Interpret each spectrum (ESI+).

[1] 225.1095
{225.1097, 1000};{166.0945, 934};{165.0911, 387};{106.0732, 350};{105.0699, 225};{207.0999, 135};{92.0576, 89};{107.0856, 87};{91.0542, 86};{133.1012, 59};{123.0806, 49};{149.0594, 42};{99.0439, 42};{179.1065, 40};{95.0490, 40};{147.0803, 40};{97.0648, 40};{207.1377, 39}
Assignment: The ion is C10H18NaO4+. This ion alone may not settle the call. Observed at 2.9 min.

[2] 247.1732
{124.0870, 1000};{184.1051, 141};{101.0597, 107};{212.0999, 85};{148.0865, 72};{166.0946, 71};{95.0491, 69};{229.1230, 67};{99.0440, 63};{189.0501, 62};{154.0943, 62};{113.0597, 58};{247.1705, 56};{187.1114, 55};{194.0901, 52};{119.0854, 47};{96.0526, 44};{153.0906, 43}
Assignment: Best ion formula, uncertain: C12H24NO4+. The selected precursor is its M+1 isotope peak. Observed at 3.3 min.

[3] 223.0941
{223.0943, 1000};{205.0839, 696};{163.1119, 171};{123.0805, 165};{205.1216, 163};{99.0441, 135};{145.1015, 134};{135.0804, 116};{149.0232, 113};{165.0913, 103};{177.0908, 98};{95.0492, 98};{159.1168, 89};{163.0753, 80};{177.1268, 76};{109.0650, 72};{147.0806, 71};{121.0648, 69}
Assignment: Best ion formula, uncertain: C10H16NaO4+. This ion alone may not settle the call. Observed at 4.0 min.
Peak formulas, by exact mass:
95.0492 C6H7O+
99.0441 C5H7O2+
109.0650 C7H9O+
121.0648 C8H9O+
123.0805 C8H11O+
135.0804 C9H11O+ (loss of CH5NaO3)
147.0806 C10H11O+ (loss of H5NaO3)
163.0753 C10H11O2+ (loss of H5NaO2)
165.0913 C10H13O2+ (loss of H3NaO2)
205.0839 C10H14NaO3+ (loss of H2O)
223.0943 C10H16NaO4+ precursor

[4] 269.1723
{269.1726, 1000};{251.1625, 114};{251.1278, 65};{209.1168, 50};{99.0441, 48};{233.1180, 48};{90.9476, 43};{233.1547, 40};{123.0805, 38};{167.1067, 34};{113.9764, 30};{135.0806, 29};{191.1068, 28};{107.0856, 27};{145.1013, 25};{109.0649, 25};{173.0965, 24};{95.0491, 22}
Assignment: Best ion formula, uncertain: C13H26NaO4+. This spectrum alone may not be enough to confirm it. Observed at 4.4 min.
Peak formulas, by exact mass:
95.0491 C6H7O+
99.0441 C5H7O2+
107.0856 C8H11+
109.0649 C7H9O+
123.0805 C8H11O+
135.0806 C9H11O+
145.1013 C11H13+
167.1067 C10H15O2+
251.1625 C13H24NaO3+ (loss of H2O)
269.1726 C13H26NaO4+ precursor

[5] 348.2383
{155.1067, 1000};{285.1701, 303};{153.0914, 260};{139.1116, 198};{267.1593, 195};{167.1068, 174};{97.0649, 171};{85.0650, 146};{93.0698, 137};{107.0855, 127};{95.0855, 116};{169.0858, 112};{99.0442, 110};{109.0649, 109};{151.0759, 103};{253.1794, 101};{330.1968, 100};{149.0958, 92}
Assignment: C17H34NO6+; most likely C17H30O6 as [M+NH4]+. No structure assigned. Observed at 5.3 min.
Peak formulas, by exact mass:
85.0650 C5H9O+
93.0698 C7H9+
95.0855 C7H11+
97.0649 C6H9O+
99.0442 C5H7O2+
107.0855 C8H11+
109.0649 C7H9O+
139.1116 C9H15O+
149.0958 C10H13O+
151.0759 C9H11O2+
153.0914 C9H13O2+
155.1067 C9H15O2+
167.1068 C10H15O2+
169.0858 C9H13O3+
253.1794 C15H25O3+ (loss of C2H9NO3)
267.1593 C15H23O4+ (loss of C2H11NO2)
285.1701 C15H25O5+ (loss of C2H9NO)

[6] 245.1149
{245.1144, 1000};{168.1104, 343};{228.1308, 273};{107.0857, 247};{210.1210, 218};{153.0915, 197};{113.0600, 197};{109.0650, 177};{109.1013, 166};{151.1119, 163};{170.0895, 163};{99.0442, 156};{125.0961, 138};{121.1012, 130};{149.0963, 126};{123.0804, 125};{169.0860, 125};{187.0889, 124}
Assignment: The ion is C13H18NaO3+. This ion alone may not settle the call. Observed at 5.4 min.
Peak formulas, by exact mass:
99.0442 C5H7O2+
107.0857 C8H11+
109.0650 C7H9O+
109.1013 C8H13+
113.0600 C6H9O2+
123.0804 C8H11O+
125.0961 C8H13O+
149.0963 C10H13O+ (loss of C3H5NaO2)
151.1119 C10H15O+ (loss of C3H3NaO2)
153.0915 C9H13O2+ (loss of C4H5NaO)
169.0860 C9H13O3+ (loss of C4H5Na)
245.1144 C13H18NaO3+ precursor

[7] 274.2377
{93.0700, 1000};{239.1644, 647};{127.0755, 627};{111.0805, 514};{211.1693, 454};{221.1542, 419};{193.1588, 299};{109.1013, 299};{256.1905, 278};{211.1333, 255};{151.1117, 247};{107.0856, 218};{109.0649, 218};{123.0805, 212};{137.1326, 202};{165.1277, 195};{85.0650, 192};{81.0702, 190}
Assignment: Best ion formula, uncertain: C15H32NO3+. Observed at 6.4 min.
Peak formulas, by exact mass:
81.0702 C6H9+
85.0650 C5H9O+
93.0700 C7H9+
107.0856 C8H11+
109.0649 C7H9O+
109.1013 C8H13+
111.0805 C7H11O+
123.0805 C8H11O+
127.0755 C7H11O2+
137.1326 C10H17+
193.1588 C13H21O+ (loss of C2H11NO2)
211.1693 C13H23O2+ (loss of C2H9NO)

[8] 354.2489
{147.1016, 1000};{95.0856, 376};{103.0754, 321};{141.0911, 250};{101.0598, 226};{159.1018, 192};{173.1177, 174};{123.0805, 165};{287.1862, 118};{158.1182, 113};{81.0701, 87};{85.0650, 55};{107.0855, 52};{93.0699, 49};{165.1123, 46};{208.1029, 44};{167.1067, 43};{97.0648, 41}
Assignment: Best ion formula, uncertain: C16H36NO7+. Observed at 6.6 min.
Peak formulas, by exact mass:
81.0701 C6H9+
85.0650 C5H9O+
93.0699 C7H9+
95.0856 C7H11+
97.0648 C6H9O+
101.0598 C5H9O2+
103.0754 C5H11O2+
107.0855 C8H11+
123.0805 C8H11O+
141.0911 C8H13O2+
147.1016 C7H15O3+
158.1182 C8H16NO2+
159.1018 C8H15O3+
165.1123 C7H17O4+
167.1067 C10H15O2+
173.1177 C9H17O3+
287.1862 C15H27O5+ (loss of CH9NO2)

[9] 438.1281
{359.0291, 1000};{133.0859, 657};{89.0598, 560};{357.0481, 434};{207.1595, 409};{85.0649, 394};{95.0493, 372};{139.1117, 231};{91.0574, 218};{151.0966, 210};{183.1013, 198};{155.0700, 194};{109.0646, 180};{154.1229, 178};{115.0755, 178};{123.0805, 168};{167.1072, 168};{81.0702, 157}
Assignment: Small ions: 167.1072 C10H15O2+, 155.0700 C8H11O3+, 154.1229 C9H16NO+, 151.0966 C6H15O4+, 139.1117 C9H15O+, 133.0859 C6H13O3+, 123.0805 C8H11O+, 115.0755 C6H11O2+, 109.0646 C7H9O+, 95.0493 C6H7O+, 89.0598 C4H9O2+, 85.0649 C5H9O+, 81.0702 C6H9+. Commonly read as 133.0859 (polyethylene glycol unit), 89.0598 (polyethylene glycol unit), though other structures fit. Observed at 8.1 min.

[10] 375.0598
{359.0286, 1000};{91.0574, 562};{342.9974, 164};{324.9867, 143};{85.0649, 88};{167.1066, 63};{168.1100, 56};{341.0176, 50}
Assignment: Reads as siloxane background ion. Observed at 8.1 min.

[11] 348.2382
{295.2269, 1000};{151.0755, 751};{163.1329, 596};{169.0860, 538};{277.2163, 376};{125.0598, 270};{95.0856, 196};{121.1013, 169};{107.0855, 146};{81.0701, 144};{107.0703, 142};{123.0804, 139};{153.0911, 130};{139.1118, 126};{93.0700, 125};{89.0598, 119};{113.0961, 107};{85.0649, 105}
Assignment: C17H34NO6+; most likely C17H30O6 as [M+NH4]+. No structure assigned. Observed at 8.2 min.
Peak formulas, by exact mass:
81.0701 C6H9+
85.0649 C5H9O+
89.0598 C4H9O2+
93.0700 C7H9+
95.0856 C7H11+
107.0703 C4H11O3+
107.0855 C8H11+
113.0961 C7H13O+
123.0804 C8H11O+
125.0598 C7H9O2+
139.1118 C9H15O+
151.0755 C9H11O2+
153.0911 C9H13O2+
163.1329 C8H19O3+
169.0860 C9H13O3+

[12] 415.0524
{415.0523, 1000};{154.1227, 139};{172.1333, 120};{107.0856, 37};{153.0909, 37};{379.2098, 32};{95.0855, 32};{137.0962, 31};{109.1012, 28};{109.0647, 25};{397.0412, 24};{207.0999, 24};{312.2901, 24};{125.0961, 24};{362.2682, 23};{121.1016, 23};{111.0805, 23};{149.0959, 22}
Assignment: Precursor loses H2O to 397.0412. Small ions: 172.1333 C9H18NO2+, 154.1227 C9H16NO+, 149.0959 C10H13O+, 137.0962 C9H13O+, 125.0961 C8H13O+, 111.0805 C7H11O+, 109.1012 C8H13+, 109.0647 C7H9O+, 107.0856 C8H11+, 95.0855 C7H11+. Observed at 8.7 min.

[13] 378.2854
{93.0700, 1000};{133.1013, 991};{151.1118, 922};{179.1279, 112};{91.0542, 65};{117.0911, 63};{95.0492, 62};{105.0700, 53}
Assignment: Best ion formula, uncertain: C19H40NO6+. Observed at 8.7 min.
Peak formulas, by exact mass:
91.0542 C7H7+
93.0700 C7H9+
95.0492 C6H7O+
105.0700 C8H9+
117.0911 C6H13O2+
133.1013 C10H13+
151.1118 C10H15O+
179.1279 C8H19O4+

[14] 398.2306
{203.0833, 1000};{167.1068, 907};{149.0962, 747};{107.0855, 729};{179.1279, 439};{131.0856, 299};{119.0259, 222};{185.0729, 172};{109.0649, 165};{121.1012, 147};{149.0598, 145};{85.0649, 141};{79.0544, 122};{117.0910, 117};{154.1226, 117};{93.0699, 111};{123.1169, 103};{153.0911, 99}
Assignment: A weak lead: LPE 12:0, C17H36NO7P, [M+H]+. A better scan would help confirm this. Observed at 9.1 min.
Peak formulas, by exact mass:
79.0544 C6H7+
85.0649 C5H9O+
93.0699 C7H9+
107.0855 C8H11+
109.0649 C7H9O+
117.0910 C6H13O2+
123.1169 C9H15+
131.0856 C10H11+
149.0598 C9H9O2+
149.0962 C10H13O+
153.0911 C9H13O2+
154.1226 C9H16NO+
167.1068 C10H15O2+
179.1279 C8H19O4+
203.0833 C9H16O3P+

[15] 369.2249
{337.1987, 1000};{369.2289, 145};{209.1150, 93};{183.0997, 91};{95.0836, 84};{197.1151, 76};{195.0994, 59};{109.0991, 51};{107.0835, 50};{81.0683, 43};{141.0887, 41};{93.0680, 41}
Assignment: C18H34NaO6+; most likely C18H34O6 as [M+Na]+. No structure assigned. Observed at 9.3 min.
Peak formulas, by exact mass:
141.0887 C6H14NaO2+
183.0997 C8H16NaO3+
195.0994 C9H16NaO3+
197.1151 C9H18NaO3+
209.1150 C10H18NaO3+
337.1987 C17H30NaO5+ (loss of CH4O)
369.2289 C18H34NaO6+ precursor

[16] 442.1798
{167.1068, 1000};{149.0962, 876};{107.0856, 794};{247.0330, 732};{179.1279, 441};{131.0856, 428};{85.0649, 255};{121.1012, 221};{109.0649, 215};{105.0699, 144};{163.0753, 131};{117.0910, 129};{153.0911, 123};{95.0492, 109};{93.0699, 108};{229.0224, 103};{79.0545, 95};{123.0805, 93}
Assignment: Small ions: 167.1068 C10H15O2+, 153.0911 C9H13O2+, 149.0962 C10H13O+, 131.0856 C10H11+, 123.0805 C8H11O+, 117.0910 C6H13O2+, 109.0649 C7H9O+, 107.0856 C8H11+, 105.0699 C8H9+, 95.0492 C6H7O+, 93.0699 C7H9+, 85.0649 C5H9O+, 79.0545 C6H7+. Observed at 9.4 min.

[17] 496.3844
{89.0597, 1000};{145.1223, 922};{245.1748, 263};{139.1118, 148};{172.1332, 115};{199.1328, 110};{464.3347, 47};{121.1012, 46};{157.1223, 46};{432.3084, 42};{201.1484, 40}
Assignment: Best ion formula, uncertain: C25H54NO8+. This ion alone may not settle the call. Observed at 10.4 min.
Peak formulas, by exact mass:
89.0597 C4H9O2+
139.1118 C9H15O+
145.1223 C8H17O2+
157.1223 C9H17O2+
172.1332 C9H18NO2+
199.1328 C11H19O3+
201.1484 C11H21O3+
245.1748 C13H25O4+

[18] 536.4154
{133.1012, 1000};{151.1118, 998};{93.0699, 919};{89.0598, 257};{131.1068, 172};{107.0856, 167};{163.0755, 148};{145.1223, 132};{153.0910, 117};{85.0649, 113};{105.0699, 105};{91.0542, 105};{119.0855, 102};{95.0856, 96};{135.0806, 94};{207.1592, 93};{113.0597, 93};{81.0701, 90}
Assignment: Best ion formula, uncertain: C28H58NO8+. This ion alone may not settle the call. Observed at 10.7 min.
Peak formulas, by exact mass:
81.0701 C6H9+
85.0649 C5H9O+
91.0542 C7H7+
93.0699 C7H9+
95.0856 C7H11+
105.0699 C8H9+
107.0856 C8H11+
113.0597 C6H9O2+
119.0855 C9H11+
131.1068 C7H15O2+
133.1012 C10H13+
135.0806 C9H11O+
145.1223 C8H17O2+
151.1118 C10H15O+
153.0910 C9H13O2+
163.0755 C10H11O2+
207.1592 C10H23O4+

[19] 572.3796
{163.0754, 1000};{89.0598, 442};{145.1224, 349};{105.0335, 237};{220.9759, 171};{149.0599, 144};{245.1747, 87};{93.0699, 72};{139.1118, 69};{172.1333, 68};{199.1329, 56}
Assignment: Best ion formula, uncertain: C30H54NO9+. This spectrum alone may not be enough to confirm it. Observed at 10.7 min.
Peak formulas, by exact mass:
89.0598 C4H9O2+
93.0699 C7H9+
105.0335 C7H5O+
139.1118 C9H15O+
145.1224 C8H17O2+
149.0599 C9H9O2+
163.0754 C10H11O2+
172.1333 C9H18NO2+
199.1329 C11H19O3+
245.1747 C13H25O4+

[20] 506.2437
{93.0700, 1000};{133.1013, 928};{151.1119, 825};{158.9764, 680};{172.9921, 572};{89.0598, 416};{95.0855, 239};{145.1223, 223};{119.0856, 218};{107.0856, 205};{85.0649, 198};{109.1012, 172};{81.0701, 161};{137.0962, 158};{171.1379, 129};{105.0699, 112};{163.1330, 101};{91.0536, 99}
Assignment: Small ions: 171.1379 C10H19O2+, 163.1330 C8H19O3+, 151.1119 C10H15O+, 145.1223 C8H17O2+, 137.0962 C9H13O+, 133.1013 C10H13+, 119.0856 C9H11+, 109.1012 C8H13+, 107.0856 C8H11+, 105.0699 C8H9+, 95.0855 C7H11+, 93.0700 C7H9+, 89.0598 C4H9O2+, 85.0649 C5H9O+, 81.0701 C6H9+. Commonly read as 89.0598 (polyethylene glycol unit), though other structures fit. Candidate ion formulas, none certain: C23H42NO7P2+ (score 0.18, explains 94%). Observed at 11.2 min.

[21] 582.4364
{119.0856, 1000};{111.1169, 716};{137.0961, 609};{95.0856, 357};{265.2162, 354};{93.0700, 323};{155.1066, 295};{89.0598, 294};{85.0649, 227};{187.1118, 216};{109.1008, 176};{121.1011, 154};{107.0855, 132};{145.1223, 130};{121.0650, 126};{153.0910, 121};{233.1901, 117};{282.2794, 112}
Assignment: Best ion formula, uncertain: C33H60NO7+. Observed at 11.9 min.
Peak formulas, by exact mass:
85.0649 C5H9O+
93.0700 C7H9+
95.0856 C7H11+
107.0855 C8H11+
109.1008 C8H13+
111.1169 C8H15+
119.0856 C9H11+
121.0650 C8H9O+
137.0961 C9H13O+
145.1223 C8H17O2+
153.0910 C9H13O2+
155.1066 C9H15O2+
187.1118 C13H15O+
233.1901 C16H25O+
265.2162 C17H29O2+
282.2794 C18H36NO+

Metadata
Source given for the study: environmental samples
Instrument: Q Exactive
Preparation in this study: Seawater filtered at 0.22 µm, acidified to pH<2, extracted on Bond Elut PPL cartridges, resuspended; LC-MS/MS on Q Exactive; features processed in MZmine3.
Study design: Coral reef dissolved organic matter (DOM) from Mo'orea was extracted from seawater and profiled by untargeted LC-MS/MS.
Setting: coral reef, Mo'orea
Material: seawater DOM (PPL extract)
Method: Q Exactive LC-MS/MS, PPL extract
Dataset: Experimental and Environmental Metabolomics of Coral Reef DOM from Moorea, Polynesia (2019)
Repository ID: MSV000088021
